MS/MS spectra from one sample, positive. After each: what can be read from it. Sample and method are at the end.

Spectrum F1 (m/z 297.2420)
81.0703[100] [C6H9+]
95.0858[85] [C7H11+]
67.0548[77] [C5H7+]
71.0861[76] [C5H11+]
183.1378[74] [C11H19O2+]
109.1014[57] [C8H13+]
99.0807[55] [C6H11O+]
69.0704[55] [C5H9+]
97.1015[44] [C7H13+]
135.1167[42] [C10H15+]
What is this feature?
Tentatively the lipid FA 18:1;O2 (C18H34O4, [M+H-H2O]+). Confidence 0.53. Eluted at 5.7 min.

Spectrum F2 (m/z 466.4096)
89.0601[100]
71.0860[68] [C5H11+]
57.0705[60] [C4H9+]
133.0858[54]
85.1016[29] [C6H13+]
239.1484[17] [C10H23O6+]
90.0634[12]
421.3524[12] [C23H49O6+]
177.1119[11]
72.0894[7]
What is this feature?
[M+NH4]+ of C25H52O6; a weak lead is CCCCCCCCCCCCCCCOCCOCCOCCOCCOCCO or something close to it. Class: Organooxygen compounds. Confidence 0.56. Eluted at 5.7 min.
Possible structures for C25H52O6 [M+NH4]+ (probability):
- CCCCCCCCCCCCCCCOCCOCCOCCOCCOCCO, p=56%
- other, p=44%

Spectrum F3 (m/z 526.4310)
89.0601[100]
71.0861[48] [C5H11+]
57.0705[47] [C4H9+]
133.0859[46]
85.1016[28] [C6H13+]
74.0970[10]
177.1117[9]
73.0653[5] [C4H9O+]
69.0703[4] [C5H9+]
Best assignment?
[M+NH4]+ of C27H56O8; a weak lead is CCCCCCCCCCCCCOCCOCCOCCOCCOCCOCCOCCO or something close to it. Class: Organooxygen compounds. Confidence 0.69. Eluted at 5.7 min.
Possible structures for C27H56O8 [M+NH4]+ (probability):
- CCCCCCCCCCCCCOCCOCCOCCOCCOCCOCCOCCO, p=69%
- CC(C)CCCCCCCCCCOCCOCCOCCOCCOCCOCCOCCO, p=4%
- other, p=27%

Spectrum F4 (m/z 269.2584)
269.2583[100] [precursor]
56.0501[18] [C3H6N+]
101.0712[15] [C4H9N2O+]
72.0449[3] [C3H6NO+]
58.0658[3] [C3H8N+]
57.0705[3] [C4H9+]
214.2164[2] [C13H28NO+]
71.0861[1] [C5H11+]
What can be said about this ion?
Ion C16H33N2O+, likely [M+H]+ of C16H32N2O; structure open. Confidence 0.71. Eluted at 5.7 min.

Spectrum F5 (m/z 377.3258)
89.0601[100]
57.0705[81] [C4H9+]
71.0860[73] [C5H11+]
85.1016[41] [C6H13+]
133.0858[30]
195.1224[13] [C8H19O5+]
107.0705[5] [C4H11O3+]
69.0704[5] [C5H9+]
151.0963[4] [C6H15O4+]
Best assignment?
[M+H]+ of C21H44O5; a weak lead is 2-[2-[2-(2-tridecoxyethoxy)ethoxy]ethoxy]ethanol, CCCCCCCCCCCCCOCCOCCOCCOCCO or something close to it. Class: Organooxygen compounds. Confidence 0.58. Eluted at 5.7 min.
Possible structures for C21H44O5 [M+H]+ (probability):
- 2-[2-[2-(2-tridecoxyethoxy)ethoxy]ethoxy]ethanol, CCCCCCCCCCCCCOCCOCCOCCOCCO, p=58%
- other, p=42%

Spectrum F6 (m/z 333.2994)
57.0705[100] [C4H9+]
89.0601[83]
71.0861[83] [C5H11+]
85.1016[44] [C6H13+]
151.0964[15] [C6H15O4+]
91.0546[10] [C7H7+]
133.0859[9]
58.0657[5]
92.0579[4]
241.2720[4]
What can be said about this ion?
[M+H]+ of C19H40O4; a weak lead is 2-[2-(2-tridecoxyethoxy)ethoxy]ethanol, CCCCCCCCCCCCCOCCOCCOCCO or something close to it. Confidence 0.57. Eluted at 5.7 min.
Possible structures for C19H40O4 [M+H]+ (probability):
- 2-[2-(2-tridecoxyethoxy)ethoxy]ethanol, CCCCCCCCCCCCCOCCOCCOCCO, p=57%
- 2-[2-[2-(11-methyldodecoxy)ethoxy]ethoxy]ethanol, CC(C)CCCCCCCCCCOCCOCCOCCO, p=6%
- other, p=37%

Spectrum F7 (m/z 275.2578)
89.0601[100]
57.0705[93] [C4H9+]
71.0861[65] [C5H11+]
107.0705[43] [C4H11O3+]
85.1016[31] [C6H13+]
Best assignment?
Likely 2-(2-dodecoxyethoxy)ethanol, CCCCCCCCCCCCOCCOCCO or a close isomer (C16H34O3, [M+H]+). Class: Organooxygen compounds. Confidence 0.77. Eluted at 5.8 min.
Possible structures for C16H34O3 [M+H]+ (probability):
- 2-(2-dodecoxyethoxy)ethanol, CCCCCCCCCCCCOCCOCCO, p=77%
- other, p=23%

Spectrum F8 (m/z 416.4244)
416.4243[100] [precursor]
248.2368[15] [C17H30N+]
220.2057[12] [C15H26N+]
91.0545[2] [C7H7+]
57.0705[2] [C4H9+]
71.0860[1] [C5H11+]
324.3627[1] [C22H46N+]
58.0657[1] [C3H8N+]
104.1016[1]
220.8881[1]
Annotation?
Ion C29H54N+, likely [M]+ of C29H54N; structure open. Confidence 0.83. Eluted at 5.8 min.
Possible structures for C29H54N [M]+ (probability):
- 4-decyl-1-tetradecylpyridin-1-ium, CCCCCCCCCCCCCC[n+]1ccc(CCCCCCCCCC)cc1, p=24%
- 3-decyl-1-tetradecylpyridin-1-ium, CCCCCCCCCCCCCC[n+]1cccc(CCCCCCCCCC)c1, p=12%
- 1,4-didodecylpyridin-1-ium, CCCCCCCCCCCCc1cc[n+](CCCCCCCCCCCC)cc1, p=4%
- CCCCCCCCCCCCCC[N+](C)(C)CCCCCCCc1ccccc1 (in silico), p=3%
- CCCCCCCCCCCC[N+](C)(C)CCCCCCCCCc1ccccc1 (in silico), p=3%
- other, p=54%

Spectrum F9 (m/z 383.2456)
107.0705[100] [C4H11O3+]
89.0601[50] [C4H9O2+]
57.0705[25] [C4H9+]
71.0861[20] [C5H11+]
85.1016[11] [C6H13+]
Best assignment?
[M+H]+ of C18H38O6S; a weak lead is 2-(2-tetradecoxyethoxy)ethyl hydrogen sulfate, CCCCCCCCCCCCCCOCCOCCOS(=O)(=O)O or something close to it. Confidence 0.66. Eluted at 5.8 min.
Possible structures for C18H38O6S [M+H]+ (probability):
- 2-(2-tetradecoxyethoxy)ethyl hydrogen sulfate, CCCCCCCCCCCCCCOCCOCCOS(=O)(=O)O, p=66%
- other, p=34%

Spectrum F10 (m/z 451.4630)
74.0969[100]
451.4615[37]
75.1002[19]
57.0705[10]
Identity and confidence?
Formula candidates: C29H59N2O+ (50% of fragment height). Small ions: 74.0969 C4H12N+. Eluted at 5.8 min.

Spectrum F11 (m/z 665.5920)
89.0602[100]
57.0705[65] [C4H9+]
71.0861[64] [C5H11+]
151.0964[63] [C6H15O4+]
85.1016[35] [C6H13+]
133.0858[21]
524.4730[20]
497.2722[12]
440.2021[11]
224.7816[11]
Annotation?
[2M+H]+ of C19H40O4; a weak lead is 2-[2-(2-tridecoxyethoxy)ethoxy]ethanol, CCCCCCCCCCCCCOCCOCCOCCO or something close to it. Class: Organooxygen compounds. This ion alone may not settle the call. Confidence 0.52. Eluted at 5.8 min.

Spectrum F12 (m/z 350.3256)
89.0601[100]
57.0705[58] [C4H9+]
71.0861[50] [C5H11+]
151.0963[44] [C6H15O4+]
85.1016[29] [C6H13+]
133.0863[13]
107.0704[6] [C4H11O3+]
Identity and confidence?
[M+NH4]+ of C19H40O4; a weak lead is 2-[2-(2-tridecoxyethoxy)ethoxy]ethanol, CCCCCCCCCCCCCOCCOCCOCCO or something close to it. Class: Organooxygen compounds. Confidence 0.58. Eluted at 5.8 min.
Possible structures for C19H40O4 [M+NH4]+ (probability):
- 2-[2-(2-tridecoxyethoxy)ethoxy]ethanol, CCCCCCCCCCCCCOCCOCCOCCO, p=58%
- 2-[2-[2-(11-methyldodecoxy)ethoxy]ethoxy]ethanol, CC(C)CCCCCCCCCCOCCOCCOCCO, p=7%
- other, p=35%

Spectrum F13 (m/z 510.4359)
89.0601[100]
133.0859[47]
71.0861[32] [C5H11+]
57.0705[32] [C4H9+]
85.1017[19] [C6H13+]
177.1122[12]
90.0633[9]
283.1750[8] [C12H27O7+]
73.0655[5] [C4H9O+]
Annotation?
[M+NH4]+ of C27H56O7; a weak lead is CCCCCCCCCCCCCCCOCCOCCOCCOCCOCCOCCO or something close to it. Class: Organooxygen compounds. Confidence 0.64. Eluted at 5.8 min.
Possible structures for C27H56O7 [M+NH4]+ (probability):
- CCCCCCCCCCCCCCCOCCOCCOCCOCCOCCOCCO, p=64%
- other, p=36%

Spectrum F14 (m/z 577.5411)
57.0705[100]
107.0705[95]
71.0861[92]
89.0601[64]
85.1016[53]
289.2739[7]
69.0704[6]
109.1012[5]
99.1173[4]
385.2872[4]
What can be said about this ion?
Small ions: 107.0705 C4H11O3+, 89.0601 C4H9O2+, 85.1016 C6H13+, 71.0861 C5H11+, 69.0704 C5H9+. Eluted at 5.8 min.

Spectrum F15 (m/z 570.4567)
89.0601[100] [C4H9O2+]
133.0859[32] [C6H13O3+]
57.0705[31] [C4H9+]
71.0861[27] [C5H11+]
85.1016[16] [C6H13+]
73.0653[10] [C4H9O+]
177.1117[7] [C8H17O4+]
Which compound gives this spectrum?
[M+NH4]+ of C29H60O9; a weak lead is CCCCCCCCCCCCCOCCOCCOCCOCCOCCOCCOCCOCCO or something close to it. Class: Organooxygen compounds. Confidence 0.52. Eluted at 5.8 min.
Possible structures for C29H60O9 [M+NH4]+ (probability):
- CCCCCCCCCCCCCOCCOCCOCCOCCOCCOCCOCCOCCO, p=41%
- CC(C)CCCCCCCCCCOCCOCCOCCOCCOCCOCCOCCOCCO, p=10%
- other, p=49%

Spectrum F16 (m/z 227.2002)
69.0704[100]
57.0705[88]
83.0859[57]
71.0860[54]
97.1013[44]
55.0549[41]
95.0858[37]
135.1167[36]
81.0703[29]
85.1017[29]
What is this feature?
Small ions: 97.1013 C7H13+, 95.0858 C7H11+, 85.1017 C6H13+, 83.0859 C6H11+, 81.0703 C6H9+, 71.0860 C5H11+, 69.0704 C5H9+. Eluted at 5.8 min.

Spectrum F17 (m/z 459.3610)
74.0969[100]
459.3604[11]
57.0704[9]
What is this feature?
Formula candidates: C25H51N2O3S+ (68% of fragment height). Small ions: 74.0969 C4H12N+, 57.0704 C4H9+. Eluted at 5.9 min.

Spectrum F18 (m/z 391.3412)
89.0601[100]
57.0705[42] [C4H9+]
71.0860[42] [C5H11+]
133.0858[25]
85.1016[23] [C6H13+]
195.1225[8] [C8H19O5+]
75.0446[8] [C3H7O2+]
107.0704[6] [C4H11O3+]
57.0341[6] [C3H5O+]
Annotation?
[M+H]+ of C22H46O5; a weak lead is 2-[2-[2-(2-tetradecoxyethoxy)ethoxy]ethoxy]ethanol, CCCCCCCCCCCCCCOCCOCCOCCOCCO or something close to it. Confidence 0.65. Eluted at 5.9 min.
Possible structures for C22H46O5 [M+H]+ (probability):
- 2-[2-[2-(2-tetradecoxyethoxy)ethoxy]ethoxy]ethanol, CCCCCCCCCCCCCCOCCOCCOCCOCCO, p=65%
- other, p=35%

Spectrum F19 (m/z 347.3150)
89.0601[100]
57.0705[39] [C4H9+]
71.0860[35] [C5H11+]
85.1016[20] [C6H13+]
151.0963[12] [C6H15O4+]
133.0858[10]
107.0704[5] [C4H11O3+]
Identity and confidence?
Likely 2-[2-(2-tetradecoxyethoxy)ethoxy]ethanol, CCCCCCCCCCCCCCOCCOCCOCCO or a close isomer (C20H42O4, [M+H]+). Confidence 0.71. Eluted at 5.9 min.
Possible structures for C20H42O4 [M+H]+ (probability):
- 2-[2-(2-tetradecoxyethoxy)ethoxy]ethanol, CCCCCCCCCCCCCCOCCOCCOCCO, p=71%
- other, p=29%

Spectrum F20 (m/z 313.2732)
57.0705[100] [C4H9+]
71.0860[75] [C5H11+]
313.2729[62] [precursor]
85.1016[42] [C6H13+]
95.0858[39] [C7H11+]
57.0341[31] [C3H5O+]
81.0703[27] [C6H9+]
83.0859[24] [C6H11+]
109.1013[20] [C8H13+]
69.0704[18] [C5H9+]
Which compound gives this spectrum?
Tentatively the lipid MG 16:0 (C19H38O4, [M+H-H2O]+). Confidence 0.60. Eluted at 5.9 min.

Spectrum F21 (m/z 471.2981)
89.0601[100] [C4H9O2+]
71.0861[33] [C5H11+]
133.0859[32] [C6H13O3+]
57.0705[32] [C4H9+]
142.9383[25]
85.1015[22] [C6H13+]
195.1222[18] [C8H19O5+]
107.0705[10] [C4H11O3+]
177.1120[7] [C8H17O4+]
151.0965[5] [C6H15O4+]
What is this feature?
Ion C22H47O8S+, likely [M+H]+ of C22H46O8S; structure open. Confidence 0.80. Eluted at 5.9 min.
Possible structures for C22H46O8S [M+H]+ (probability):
- CCCCCCCCCCCCCCOCCOCCOCCOCCOS(=O)(=O)O, p=49%
- other, p=51%

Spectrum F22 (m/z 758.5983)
89.0600[100] [C4H9O2+]
71.0860[74] [C5H11+]
57.0705[46] [C4H9+]
133.0859[43] [C6H13O3+]
57.0341[20] [C3H5O+]
184.0732[14] [C9H12O4+•]
177.1115[12]
87.0443[11] [C4H7O2+]
113.1325[11] [C8H17+]
101.0596[11] [C5H9O2+]
Annotation?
Best ion formula, uncertain: C39H84NO12+. Confidence 0.56. Eluted at 6.0 min.
Possible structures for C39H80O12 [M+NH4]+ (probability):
- CCCCCCCCCCCCCCCCCOCCOCCOCCOCCOCCOCCOCCOCCOCCOCCOCCO, p=41%
- CCCCCCCCCCCCCOCCOCCOCCOCCOCCOCCOCCOCCOCCOCCOCCOCCCC, p=4%
- other, p=55%

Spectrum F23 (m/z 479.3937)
89.0601[100]
57.0705[37] [C4H9+]
71.0860[37] [C5H11+]
133.0859[27]
85.1016[19] [C6H13+]
73.0653[6] [C4H9O+]
107.0705[5] [C4H11O3+]
69.0704[4] [C5H9+]
177.1120[4]
57.0341[4] [C3H5O+]
What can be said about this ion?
[M+H]+ of C26H54O7; a weak lead is 3,6,9,12,15,18-Hexaoxadotriacontan-1-ol, CCCCCCCCCCCCCCOCCOCCOCCOCCOCCOCCO or something close to it. Confidence 0.67. Eluted at 6.0 min.
Possible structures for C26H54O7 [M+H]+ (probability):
- 3,6,9,12,15,18-Hexaoxadotriacontan-1-ol, CCCCCCCCCCCCCCOCCOCCOCCOCCOCCOCCO, p=67%
- other, p=33%

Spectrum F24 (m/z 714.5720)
89.0601[100]
71.0861[76] [C5H11+]
133.0858[50]
57.0705[47] [C4H9+]
57.0341[21] [C3H5O+]
177.1121[14]
101.0600[12] [C5H9O2+]
87.0445[12] [C4H7O2+]
113.1326[11] [C8H17+]
119.0704[8] [C5H11O3+]
Identity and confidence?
[M+NH4]+ of C37H76O11; a weak lead is CCCCCCCCCCCCCCCCCOCCOCCOCCOCCOCCOCCOCCOCCOCCOCCO or something close to it. Confidence 0.52. Eluted at 6.0 min.

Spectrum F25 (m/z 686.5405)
89.0601[100] [C4H9O2+]
71.0860[78] [C5H11+]
57.0705[54] [C4H9+]
133.0859[43] [C6H13O3+]
57.0341[21] [C3H5O+]
87.0444[13] [C4H7O2+]
101.0600[11] [C5H9O2+]
177.1121[11] [C8H17O4+]
113.1327[10] [C8H17+]
75.0445[9] [C3H7O2+]
Annotation?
[M+NH4]+ of C35H72O11; a weak lead is CCCCCCCCCCCCCCCOCCOCCOCCOCCOCCOCCOCCOCCOCCOCCO or something close to it. Class: Organooxygen compounds. Confidence 0.52. Eluted at 6.0 min.
Possible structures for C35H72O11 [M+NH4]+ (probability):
- CCCCCCCCCCCCCCCOCCOCCOCCOCCOCCOCCOCCOCCOCCOCCO, p=40%
- other, p=60%

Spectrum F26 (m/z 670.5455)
89.0601[100]
71.0860[62] [C5H11+]
133.0858[48]
57.0705[39] [C4H9+]
57.0341[20] [C3H5O+]
177.1118[12]
101.0601[12] [C5H9O2+]
113.1327[10] [C8H17+]
75.0446[10] [C3H7O2+]
87.0445[9] [C4H7O2+]
What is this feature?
[M+NH4]+ of C35H72O10; a weak lead is CCCCCCCCCCCCCCCCCOCCOCCOCCOCCOCCOCCOCCOCCOCCO or something close to it. Class: Glycerolipids. Confidence 0.52. Eluted at 6.0 min.

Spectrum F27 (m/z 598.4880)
89.0601[100]
71.0860[76] [C5H11+]
57.0705[52] [C4H9+]
133.0858[45]
57.0341[21] [C3H5O+]
101.0600[14] [C5H9O2+]
177.1119[13]
75.0445[12] [C3H7O2+]
87.0444[10] [C4H7O2+]
119.0703[9] [C5H11O3+]
Annotation?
[M+NH4]+ of C31H64O9; a weak lead is CCCCCCCCCCCCCCCOCCOCCOCCOCCOCCOCCOCCOCCO or something close to it. Confidence 0.50. Eluted at 6.0 min.

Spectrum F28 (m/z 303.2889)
89.0601[100]
57.0705[75] [C4H9+]
71.0860[63] [C5H11+]
107.0705[47] [C4H11O3+]
85.1016[34] [C6H13+]
Best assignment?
[M+H]+ of C18H38O3; a weak lead is 2-(2-tetradecoxyethoxy)ethanol, CCCCCCCCCCCCCCOCCOCCO or something close to it. Class: Organooxygen compounds. Confidence 0.57. Eluted at 6.0 min.
Possible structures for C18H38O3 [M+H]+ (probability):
- 2-(2-tetradecoxyethoxy)ethanol, CCCCCCCCCCCCCCOCCOCCO, p=57%
- other, p=43%

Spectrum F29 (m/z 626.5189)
89.0601[100]
71.0861[68] [C5H11+]
133.0859[47]
57.0705[40] [C4H9+]
57.0341[19] [C3H5O+]
177.1117[14]
101.0600[12] [C5H9O2+]
113.1326[10] [C8H17+]
75.0446[8] [C3H7O2+]
87.0444[8] [C4H7O2+]
Annotation?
[M+NH4]+ of C33H68O9; a weak lead is CCCCCCCCCCCCCCCCCOCCOCCOCCOCCOCCOCCOCCOCCO or something close to it. Class: Glycerolipids. Confidence 0.52. Eluted at 6.0 min.

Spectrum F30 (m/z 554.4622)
89.0601[100]
71.0861[74] [C5H11+]
133.0859[51]
57.0705[49] [C4H9+]
57.0341[23] [C3H5O+]
101.0600[14] [C5H9O2+]
75.0445[13] [C3H7O2+]
119.0703[10] [C5H11O3+]
177.1118[8]
87.0445[8] [C4H7O2+]
Annotation?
[M+NH4]+ of C29H60O8; a weak lead is CCCCCCCCCCCCCCCOCCOCCOCCOCCOCCOCCOCCO or something close to it. Confidence 0.51. Eluted at 6.0 min.

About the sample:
Organism: Streptomyces sp.
Instrument: Q Exactive HF
Study: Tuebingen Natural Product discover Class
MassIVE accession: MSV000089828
